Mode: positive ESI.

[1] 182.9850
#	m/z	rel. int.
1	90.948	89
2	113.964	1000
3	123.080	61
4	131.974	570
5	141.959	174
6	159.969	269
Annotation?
Reads as inorganic or metal-containing ion. A better scan would help confirm this. Observed at 32 s.

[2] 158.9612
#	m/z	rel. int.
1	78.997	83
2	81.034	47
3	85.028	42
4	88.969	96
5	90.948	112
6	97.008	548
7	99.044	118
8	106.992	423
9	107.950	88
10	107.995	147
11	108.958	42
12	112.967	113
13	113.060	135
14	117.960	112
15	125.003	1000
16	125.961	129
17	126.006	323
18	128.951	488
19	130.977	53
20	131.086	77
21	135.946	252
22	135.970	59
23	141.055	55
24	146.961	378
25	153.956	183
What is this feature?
Reads as iron adduct ion (FeC3H5NO3+). Observed at 32 s.

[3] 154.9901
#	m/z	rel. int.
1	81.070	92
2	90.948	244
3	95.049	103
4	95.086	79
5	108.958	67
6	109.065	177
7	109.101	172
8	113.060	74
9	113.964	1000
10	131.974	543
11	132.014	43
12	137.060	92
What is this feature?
Reads as iron adduct ion (FeC4H7N2O+). Observed at 32 s.

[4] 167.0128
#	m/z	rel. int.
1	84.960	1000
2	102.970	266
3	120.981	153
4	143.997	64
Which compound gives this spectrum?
Reads as inorganic or metal-containing ion. Observed at 33 s.

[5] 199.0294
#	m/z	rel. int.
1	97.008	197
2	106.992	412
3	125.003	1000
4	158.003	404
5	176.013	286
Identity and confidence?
Reads as calcium adduct ion (CaC8H7N4+). A better scan would help confirm this. Observed at 34 s.

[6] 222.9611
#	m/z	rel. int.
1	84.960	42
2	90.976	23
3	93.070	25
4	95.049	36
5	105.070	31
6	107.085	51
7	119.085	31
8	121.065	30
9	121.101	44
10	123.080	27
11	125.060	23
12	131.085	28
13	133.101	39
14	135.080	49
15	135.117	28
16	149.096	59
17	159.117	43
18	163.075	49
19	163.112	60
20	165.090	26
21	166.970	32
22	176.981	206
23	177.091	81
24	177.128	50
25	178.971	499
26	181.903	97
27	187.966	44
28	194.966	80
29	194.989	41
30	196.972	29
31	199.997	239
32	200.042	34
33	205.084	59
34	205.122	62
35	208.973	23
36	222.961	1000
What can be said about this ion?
Reads as inorganic or metal-containing ion. A better scan would help confirm this. Observed at 35 s.

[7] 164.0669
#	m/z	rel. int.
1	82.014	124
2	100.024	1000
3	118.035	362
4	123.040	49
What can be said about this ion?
Reads as magnesium adduct ion (MgC6H10N3O+). Observed at 36 s.

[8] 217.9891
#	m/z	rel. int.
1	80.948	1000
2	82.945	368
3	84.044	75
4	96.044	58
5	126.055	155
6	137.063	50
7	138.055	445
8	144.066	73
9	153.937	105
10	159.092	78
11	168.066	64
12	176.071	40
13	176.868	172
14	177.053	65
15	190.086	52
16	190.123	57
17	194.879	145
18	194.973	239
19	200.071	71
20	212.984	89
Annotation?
Reads as inorganic or metal-containing ion. Observed at 37 s.

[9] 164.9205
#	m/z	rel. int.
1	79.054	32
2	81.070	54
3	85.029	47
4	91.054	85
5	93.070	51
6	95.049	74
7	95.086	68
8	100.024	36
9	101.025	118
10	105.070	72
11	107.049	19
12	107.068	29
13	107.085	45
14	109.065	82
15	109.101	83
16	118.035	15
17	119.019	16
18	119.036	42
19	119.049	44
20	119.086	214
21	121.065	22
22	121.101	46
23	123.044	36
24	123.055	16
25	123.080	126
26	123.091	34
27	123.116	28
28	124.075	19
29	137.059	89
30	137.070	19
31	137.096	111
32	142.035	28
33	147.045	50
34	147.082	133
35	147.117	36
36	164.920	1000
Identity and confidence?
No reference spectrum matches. No confident formula. Observed at 38 s.

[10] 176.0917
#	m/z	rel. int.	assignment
1	84.081	44	C5H10N+ (C2H4O4 lost)
2	87.044	60	C4H7O2+ (C3H7NO2 lost)
3	88.076	295	C4H10NO+ (C3H4O3 lost)
4	97.008	62
5	98.060	71	C5H8NO+ (C2H6O3 lost)
6	100.076	116	C5H10NO+ (C2H4O3 lost)
7	106.992	87
8	112.076	52	C6H10NO+ (CH2O2 + H2O lost)
9	114.055	93	C5H8NO2+ (C2H6O2 lost)
10	114.091	186	C6H12NO+ (CH2O3 lost)
11	116.071	46	C5H10NO2+ (C2H4O2 lost)
12	125.003	277
13	132.102	1000	C6H14NO2+ (CO2 lost)
14	140.071	61	C7H10NO2+ (2 H2O lost)
15	158.003	55
16	158.081	164	C7H12NO3+ (H2O lost)
17	158.118	337
18	176.092	341	precursor
Best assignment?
Ion C7H14NO4+, likely [M+H]+ of C7H13NO4; structure open. Observed at 38 s.

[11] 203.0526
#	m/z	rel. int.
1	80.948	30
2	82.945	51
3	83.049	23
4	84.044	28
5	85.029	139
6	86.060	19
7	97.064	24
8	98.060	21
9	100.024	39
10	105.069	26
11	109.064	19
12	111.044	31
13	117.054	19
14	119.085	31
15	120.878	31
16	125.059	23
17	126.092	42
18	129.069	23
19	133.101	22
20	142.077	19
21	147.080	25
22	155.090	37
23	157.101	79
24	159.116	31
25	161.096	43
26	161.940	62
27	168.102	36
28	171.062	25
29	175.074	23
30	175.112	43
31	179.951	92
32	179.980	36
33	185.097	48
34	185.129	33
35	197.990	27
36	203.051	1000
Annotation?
Best ion formula, uncertain: C6H12NaO6+. Observed at 39 s.

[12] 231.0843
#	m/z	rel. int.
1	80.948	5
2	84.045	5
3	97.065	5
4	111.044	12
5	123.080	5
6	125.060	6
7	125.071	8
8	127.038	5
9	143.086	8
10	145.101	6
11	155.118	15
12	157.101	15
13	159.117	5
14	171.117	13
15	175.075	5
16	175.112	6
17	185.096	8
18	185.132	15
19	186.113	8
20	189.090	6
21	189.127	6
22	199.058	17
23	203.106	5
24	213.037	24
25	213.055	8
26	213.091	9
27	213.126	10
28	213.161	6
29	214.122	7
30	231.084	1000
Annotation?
Ion formula C8H16NaO6+; adduct and structure open. A better scan would help confirm this. Observed at 40 s.

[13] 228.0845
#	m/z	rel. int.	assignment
1	80.948	9
2	96.044	10	C5H6NO+ (C3H9NaO4 lost)
3	104.901	17
4	112.076	9	C6H10NO+ (C2H5NaO4 lost)
5	124.037	11	C4H7NNaO2+ (C4H8O3 lost)
6	125.071	19
7	128.071	8	C6H10NO2+ (C2H5NaO3 lost)
8	140.070	8	C7H10NO2+ (CH5NaO3 lost)
9	148.019	9
10	150.092	16
11	152.070	21	C8H10NO2+ (H5NaO3 lost)
12	163.938	65
13	164.070	9
14	164.107	9
15	168.065	10	C8H10NO3+ (H5NaO2 lost)
16	168.101	10
17	169.098	9
18	181.948	124
19	186.954	8
20	187.058	163	C6H12NaO5+ (C2H3N lost)
21	192.064	10
22	196.059	9
23	196.097	18
24	204.966	14
25	210.074	119	C8H13NNaO4+ (H2O lost)
26	210.113	13
27	228.084	1000	precursor
Best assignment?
Ion C8H15NNaO5+, likely [M+Na]+ of C8H15NO5; structure open. A better scan would help confirm this. Observed at 40 s.

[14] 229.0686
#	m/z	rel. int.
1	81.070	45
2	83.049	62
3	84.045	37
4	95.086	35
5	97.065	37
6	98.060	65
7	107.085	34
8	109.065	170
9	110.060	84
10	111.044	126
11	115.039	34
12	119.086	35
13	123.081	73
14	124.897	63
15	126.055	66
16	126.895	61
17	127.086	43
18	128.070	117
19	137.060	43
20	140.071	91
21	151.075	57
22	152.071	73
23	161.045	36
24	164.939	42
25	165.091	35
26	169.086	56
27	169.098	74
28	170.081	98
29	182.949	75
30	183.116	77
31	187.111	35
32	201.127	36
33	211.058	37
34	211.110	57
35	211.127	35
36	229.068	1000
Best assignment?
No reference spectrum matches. No confident formula. Losses from the precursor: H2O to 211.058. Low-mass fragments fit 161.045 C6H9O5+, 152.071 C8H10NO2+, 126.055 C6H8NO2+, 115.039 C5H7O3+, 111.044 C6H7O2+, 110.060 C6H8NO+, 98.060 C5H8NO+, 97.065 C6H9O+, 84.045 C4H6NO+, 83.049 C5H7O+. Observed at 42 s.

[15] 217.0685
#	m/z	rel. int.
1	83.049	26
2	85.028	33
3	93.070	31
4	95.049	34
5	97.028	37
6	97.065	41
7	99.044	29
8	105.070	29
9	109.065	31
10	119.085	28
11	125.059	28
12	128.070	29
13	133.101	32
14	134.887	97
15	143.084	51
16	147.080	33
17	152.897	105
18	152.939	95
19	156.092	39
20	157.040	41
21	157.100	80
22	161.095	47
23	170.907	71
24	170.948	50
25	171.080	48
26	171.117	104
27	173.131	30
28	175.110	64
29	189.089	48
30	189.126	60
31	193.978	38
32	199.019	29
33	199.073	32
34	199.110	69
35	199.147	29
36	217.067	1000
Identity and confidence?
Best ion formula, uncertain: C7H14NaO6+. A better scan would help confirm this. Observed at 47 s.

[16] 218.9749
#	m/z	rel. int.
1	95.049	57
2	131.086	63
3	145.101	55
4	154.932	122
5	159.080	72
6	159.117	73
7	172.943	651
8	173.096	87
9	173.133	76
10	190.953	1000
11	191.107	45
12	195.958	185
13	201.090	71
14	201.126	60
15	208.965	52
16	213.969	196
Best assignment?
Reads as inorganic or metal-containing ion. Observed at 50 s.

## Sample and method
Source given for the study: environmental samples
MS platform: Q Exactive
Preparation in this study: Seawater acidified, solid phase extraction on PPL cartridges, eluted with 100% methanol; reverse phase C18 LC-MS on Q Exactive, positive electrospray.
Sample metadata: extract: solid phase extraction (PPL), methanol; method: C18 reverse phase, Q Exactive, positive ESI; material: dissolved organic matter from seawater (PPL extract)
Project: Lab ETNP 2017 and 2018
